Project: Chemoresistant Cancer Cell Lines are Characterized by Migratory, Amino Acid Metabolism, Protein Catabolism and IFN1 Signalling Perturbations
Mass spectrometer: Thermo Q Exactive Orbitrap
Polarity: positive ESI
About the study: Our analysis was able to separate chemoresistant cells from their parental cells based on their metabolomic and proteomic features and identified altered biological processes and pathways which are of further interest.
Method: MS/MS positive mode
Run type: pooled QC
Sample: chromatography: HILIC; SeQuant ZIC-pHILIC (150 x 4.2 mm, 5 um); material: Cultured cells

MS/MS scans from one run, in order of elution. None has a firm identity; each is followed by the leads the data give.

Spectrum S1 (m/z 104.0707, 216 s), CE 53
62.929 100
Tentative composition C4H10NO2+. Some main peaks are unassigned, so the spectrum may be mixed. The spectrum may be mixed.

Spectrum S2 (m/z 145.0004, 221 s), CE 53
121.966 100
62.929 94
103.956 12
Likely inorganic or metal-containing ion. Confidence 0.80. The spectrum may be mixed.

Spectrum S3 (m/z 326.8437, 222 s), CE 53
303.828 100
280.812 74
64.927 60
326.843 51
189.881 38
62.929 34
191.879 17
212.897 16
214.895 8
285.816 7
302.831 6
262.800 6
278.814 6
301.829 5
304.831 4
Likely inorganic or metal-containing ion. Confidence 0.80.

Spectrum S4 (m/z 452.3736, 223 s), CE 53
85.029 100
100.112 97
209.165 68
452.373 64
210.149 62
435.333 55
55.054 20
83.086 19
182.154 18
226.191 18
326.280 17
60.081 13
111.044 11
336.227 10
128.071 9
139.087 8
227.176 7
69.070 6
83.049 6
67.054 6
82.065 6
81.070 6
By mass alone: 139.087 C7H11N2O+, 128.071 C6H10NO2+, 111.044 C6H7O2+, 100.112 C6H14N+, 85.029 C4H5O2+, 83.086 C6H11+, 83.049 C5H7O+, 82.065 C5H8N+, 81.070 C6H9+, 69.070 C5H9+, 67.054 C5H7+, 60.081 C3H10N+, 55.054 C4H7+. Commonly read as 85.029 (the acylcarnitine marker), though other structures fit.

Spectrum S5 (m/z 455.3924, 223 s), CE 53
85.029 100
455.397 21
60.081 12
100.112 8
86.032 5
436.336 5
By mass alone: 100.112 C6H14N+, 85.029 C4H5O2+, 60.081 C3H10N+. Commonly read as 85.029 (the acylcarnitine marker), though other structures fit.

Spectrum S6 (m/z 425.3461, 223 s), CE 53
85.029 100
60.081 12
By mass alone: 85.029 C4H5O2+, 60.081 C3H10N+. Commonly read as 85.029 (the acylcarnitine marker), though other structures fit.

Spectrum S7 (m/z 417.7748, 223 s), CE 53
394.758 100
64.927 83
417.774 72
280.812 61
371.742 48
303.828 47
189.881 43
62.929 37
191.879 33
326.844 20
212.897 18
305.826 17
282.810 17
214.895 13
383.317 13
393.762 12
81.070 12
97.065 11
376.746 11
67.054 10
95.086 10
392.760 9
Likely inorganic or metal-containing ion. Confidence 0.80.

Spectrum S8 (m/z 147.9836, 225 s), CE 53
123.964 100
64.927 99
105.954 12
Likely inorganic or metal-containing ion. Confidence 0.80.

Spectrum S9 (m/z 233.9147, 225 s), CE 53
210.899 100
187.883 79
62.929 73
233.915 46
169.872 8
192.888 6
Likely inorganic or metal-containing ion. Confidence 0.80.

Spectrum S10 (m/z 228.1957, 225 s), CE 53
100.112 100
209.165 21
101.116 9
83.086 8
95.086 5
Tentative composition C13H26NO2+. This spectrum alone may not be enough to confirm it. Confidence 0.83. The spectrum may be mixed.
Fragment ions: 83.086 = C6H11+ | 95.086 = C7H11+ | 100.112 = C6H14N+
Possible structures for C13H25NO2 [M+H]+ (probability): 46% 13-aminotridec-8-enoic acid, NCCCCC=CCCCCCCC(=O)O | 54% other

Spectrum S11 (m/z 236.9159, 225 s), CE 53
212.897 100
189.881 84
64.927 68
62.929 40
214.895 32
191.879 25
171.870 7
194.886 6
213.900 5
Likely inorganic or metal-containing ion. Confidence 0.80.

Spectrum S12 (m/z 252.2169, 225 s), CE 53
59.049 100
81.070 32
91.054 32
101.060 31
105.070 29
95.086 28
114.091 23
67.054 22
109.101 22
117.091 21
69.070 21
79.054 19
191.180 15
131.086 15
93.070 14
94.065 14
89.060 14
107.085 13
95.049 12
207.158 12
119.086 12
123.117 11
Losses from the precursor: C2H7N to 207.158.

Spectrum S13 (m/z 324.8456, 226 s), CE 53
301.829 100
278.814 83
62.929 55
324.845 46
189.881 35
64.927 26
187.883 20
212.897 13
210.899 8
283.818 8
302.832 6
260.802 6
Likely inorganic or metal-containing ion. Confidence 0.80.

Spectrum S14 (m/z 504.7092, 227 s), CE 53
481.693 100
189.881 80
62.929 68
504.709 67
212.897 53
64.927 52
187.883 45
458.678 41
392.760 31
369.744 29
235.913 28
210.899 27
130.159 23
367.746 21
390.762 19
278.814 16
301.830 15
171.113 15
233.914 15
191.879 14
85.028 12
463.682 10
Likely inorganic or metal-containing ion. Confidence 0.80.

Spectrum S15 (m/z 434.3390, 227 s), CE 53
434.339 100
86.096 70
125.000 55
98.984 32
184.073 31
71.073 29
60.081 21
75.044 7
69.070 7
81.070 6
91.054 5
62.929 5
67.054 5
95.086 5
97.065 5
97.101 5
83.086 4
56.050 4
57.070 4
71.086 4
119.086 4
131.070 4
Likely formula C23H48NO4P ([M+H]+, ion C23H49NO4P+). Likely class: Organonitrogen compounds. Confidence 0.77.
Fragment ions: 56.050 = C3H6N+ | 57.070 = C4H9+ | 60.081 = C3H10N+ | 67.054 = C5H7+ | 69.070 = C5H9+ | 71.086 = C5H11+ | 81.070 = C6H9+ | 83.086 = C6H11+ | 86.096 = C5H12N+ | 91.054 = C7H7+ | 95.086 = C7H11+ | 97.065 = C6H9O+ | 97.101 = C7H13+ | 98.984 = H4O4P+ | 119.086 = C9H11+ | 125.000 = C2H6O4P+ | 184.073 = C5H15NO4P+ | 434.339 = precursor
Possible structures for C23H48NO4P [M+H]+ (probability): 30% oleylphosphocholine, CCCCCCCCC=CCCCCCCCCOP(=O)([O-])OCC[N+](C)(C)C | 70% other

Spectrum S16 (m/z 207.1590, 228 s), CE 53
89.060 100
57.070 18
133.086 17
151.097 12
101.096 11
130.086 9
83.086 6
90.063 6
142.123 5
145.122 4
[M+H]+ of C10H22O4; best candidate, uncertain: Triethylene glycol monobutyl ether, CCCCOCCOCCOCCO. Likely class: Organooxygen compounds. Confidence 0.53.
Fragment ions: 57.070 = C4H9+ | 83.086 = C6H11+ | 89.060 = C4H9O2+ | 101.096 = C6H13O+ | 133.086 = C6H13O3+ | 145.122 = C8H17O2+ | 151.097 = C6H15O4+
Possible structures for C10H22O4 [M+H]+ (probability): 53% Triethylene glycol monobutyl ether, CCCCOCCOCCOCCO | 47% other

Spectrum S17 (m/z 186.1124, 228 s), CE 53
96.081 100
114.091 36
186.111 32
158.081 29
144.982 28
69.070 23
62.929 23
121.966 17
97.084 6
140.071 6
Likely formula C9H15NO3 ([M+H]+, ion C9H16NO3+). Confidence 0.78.
Fragment ions: 69.070 = C5H9+ | 96.081 = C6H10N+ | 114.091 = C6H12NO+ | 140.071 = C7H10NO2+ | 158.081 = C7H12NO3+ | 186.111 = precursor

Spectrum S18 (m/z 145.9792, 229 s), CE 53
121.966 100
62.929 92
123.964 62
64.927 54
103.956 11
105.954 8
Likely inorganic or metal-containing ion. Confidence 0.80. The spectrum may be mixed.

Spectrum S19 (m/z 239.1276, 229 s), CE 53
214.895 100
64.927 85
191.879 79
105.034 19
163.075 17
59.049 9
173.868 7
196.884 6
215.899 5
Tentative composition C13H19O4+. This spectrum alone may not be enough to confirm it. Some main peaks are unassigned, so the spectrum may be mixed.

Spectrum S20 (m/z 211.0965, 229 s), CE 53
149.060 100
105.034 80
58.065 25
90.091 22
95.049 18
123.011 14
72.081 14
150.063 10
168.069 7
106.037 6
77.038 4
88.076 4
[M+H]+ of C11H14O4; best candidate, uncertain: 2-(2-Hydroxyethoxy)ethyl benzoate, O=C(OCCOCCO)c1ccccc1. Likely class: Benzene and substituted derivatives. Confidence 0.69.
Fragment ions: 77.038 = C6H5+ | 95.049 = C6H7O+ | 105.034 = C7H5O+ | 149.060 = C9H9O2+
Possible structures for C11H14O4 [M+H]+ (probability): 69% 2-(2-Hydroxyethoxy)ethyl benzoate, O=C(OCCOCCO)c1ccccc1 | 31% other

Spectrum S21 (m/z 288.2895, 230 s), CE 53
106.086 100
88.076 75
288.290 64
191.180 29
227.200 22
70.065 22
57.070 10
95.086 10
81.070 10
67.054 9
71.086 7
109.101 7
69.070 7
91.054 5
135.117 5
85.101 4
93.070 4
Tentative composition C17H38NO2+. Confidence 0.70. The spectrum may be mixed.
Fragment ions: 57.070 = C4H9+ | 67.054 = C5H7+ | 69.070 = C5H9+ | 70.065 = C4H8N+ | 71.086 = C5H11+ | 81.070 = C6H9+ | 85.101 = C6H13+ | 88.076 = C4H10NO+ | 93.070 = C7H9+ | 95.086 = C7H11+ | 106.086 = C4H12NO2+ | 109.101 = C8H13+ | 135.117 = C10H15+ | 288.290 = precursor
Possible structures for C17H34O2 [M+NH4]+ (probability): 30% Methyl hexadecanoate, CCCCCCCCCCCCCCCC(=O)OC | 12% FA 17:0, CCCCCCCCCCCCCCCCC(=O)O | 58% other

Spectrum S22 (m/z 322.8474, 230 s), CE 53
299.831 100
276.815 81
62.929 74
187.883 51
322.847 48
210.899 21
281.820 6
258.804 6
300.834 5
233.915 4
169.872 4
Likely inorganic or metal-containing ion. Confidence 0.80.
